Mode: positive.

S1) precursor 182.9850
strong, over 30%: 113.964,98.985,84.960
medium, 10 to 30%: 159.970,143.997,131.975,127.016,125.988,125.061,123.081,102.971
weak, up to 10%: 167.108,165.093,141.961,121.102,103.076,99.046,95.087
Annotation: Not annotated. Retention 7.5 min.

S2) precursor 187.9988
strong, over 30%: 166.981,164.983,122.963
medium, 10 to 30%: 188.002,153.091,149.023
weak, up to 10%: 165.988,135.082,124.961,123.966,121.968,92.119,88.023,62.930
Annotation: Reads as inorganic or metal-containing ion. Confidence 0.80. Retention 7.5 min.

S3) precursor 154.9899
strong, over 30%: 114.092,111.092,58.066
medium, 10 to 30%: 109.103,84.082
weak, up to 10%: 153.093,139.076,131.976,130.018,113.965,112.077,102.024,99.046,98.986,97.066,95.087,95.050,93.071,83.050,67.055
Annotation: Unknown. Retention 7.5 min.

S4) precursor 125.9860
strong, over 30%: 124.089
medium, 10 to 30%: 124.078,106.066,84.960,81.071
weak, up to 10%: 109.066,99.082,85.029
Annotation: No confident match or formula. Retention 7.6 min.

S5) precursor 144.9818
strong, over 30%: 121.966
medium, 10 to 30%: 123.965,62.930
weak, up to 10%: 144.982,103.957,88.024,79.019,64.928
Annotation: Reads as inorganic or metal-containing ion. Confidence 0.80. Retention 7.6 min.

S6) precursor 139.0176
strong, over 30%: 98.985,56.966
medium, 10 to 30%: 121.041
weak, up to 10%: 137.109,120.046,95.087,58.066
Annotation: Probably not a sample metabolite as such: calcium adduct ion, CaC4H7N2O+. This scan alone may not settle the call. Confidence 0.90. Retention 7.6 min.

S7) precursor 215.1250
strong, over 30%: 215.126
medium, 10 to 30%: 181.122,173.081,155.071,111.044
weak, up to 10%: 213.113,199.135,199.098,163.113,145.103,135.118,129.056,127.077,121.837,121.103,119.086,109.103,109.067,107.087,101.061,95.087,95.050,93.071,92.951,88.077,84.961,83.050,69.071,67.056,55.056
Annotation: Small ions: 109.067 C7H9O+. Retention 7.6 min.

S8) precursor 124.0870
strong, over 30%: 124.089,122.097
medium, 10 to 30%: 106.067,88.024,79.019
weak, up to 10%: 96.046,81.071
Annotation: Tentative composition C6H10N3+. Retention 7.6 min.

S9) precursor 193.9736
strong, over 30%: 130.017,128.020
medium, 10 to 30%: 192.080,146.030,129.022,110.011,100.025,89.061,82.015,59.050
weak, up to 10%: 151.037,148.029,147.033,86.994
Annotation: Unknown. Retention 7.6 min.

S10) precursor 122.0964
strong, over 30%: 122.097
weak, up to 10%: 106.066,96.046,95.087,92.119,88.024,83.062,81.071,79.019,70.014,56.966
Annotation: Ion formula C8H12N+; adduct and structure open. This scan alone may not settle the call. Retention 7.6 min.

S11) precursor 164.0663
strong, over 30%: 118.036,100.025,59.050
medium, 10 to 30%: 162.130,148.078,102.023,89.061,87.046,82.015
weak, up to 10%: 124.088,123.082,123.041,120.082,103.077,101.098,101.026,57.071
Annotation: Probably not a sample metabolite as such: magnesium adduct ion, MgC6H10N3O+. This scan alone may not settle the call. Confidence 0.88. Retention 7.6 min.

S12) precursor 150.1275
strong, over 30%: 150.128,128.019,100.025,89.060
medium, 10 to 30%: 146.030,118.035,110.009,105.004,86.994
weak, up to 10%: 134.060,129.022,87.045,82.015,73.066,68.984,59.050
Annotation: Not annotated. Retention 7.6 min.

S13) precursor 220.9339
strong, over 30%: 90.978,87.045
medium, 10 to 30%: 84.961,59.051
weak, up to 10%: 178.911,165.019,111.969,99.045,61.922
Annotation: Unassigned. Retention 7.6 min.

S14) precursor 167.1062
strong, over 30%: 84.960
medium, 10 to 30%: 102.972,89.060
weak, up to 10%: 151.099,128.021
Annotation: Tentative composition C10H15O2+. May be an in-source fragment. Some main peaks are unassigned, so the spectrum may be mixed. Retention 7.6 min.

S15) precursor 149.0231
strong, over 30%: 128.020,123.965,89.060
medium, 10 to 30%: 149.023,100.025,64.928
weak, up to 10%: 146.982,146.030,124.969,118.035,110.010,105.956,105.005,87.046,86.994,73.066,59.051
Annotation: Not annotated. Retention 7.7 min.

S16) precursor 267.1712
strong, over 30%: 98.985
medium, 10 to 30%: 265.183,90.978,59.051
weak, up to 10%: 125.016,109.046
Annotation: Tentatively Tributyl phosphate, CCCCOP(=O)(OCCCC)OCCCC (C12H27O4P, [M+H]+). Class: Organic phosphoric acids and derivatives. Confidence 0.62. Retention 7.7 min.
Chance of each structure for C12H27O4P [M+H]+: Tributyl phosphate, CCCCOP(=O)(OCCCC)OCCCC, p=62%; Triisobutyl phosphate, CC(C)COP(=O)(OCC(C)C)OCC(C)C, p=6%; none of these, p=32%
Assigned peaks: m/z 98.985 H4O4P+; m/z 59.051 C3H7O+

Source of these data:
Source given for the study: Law enforcement seizures, Powder
Material: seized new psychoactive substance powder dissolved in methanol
Extract: methanol
Study: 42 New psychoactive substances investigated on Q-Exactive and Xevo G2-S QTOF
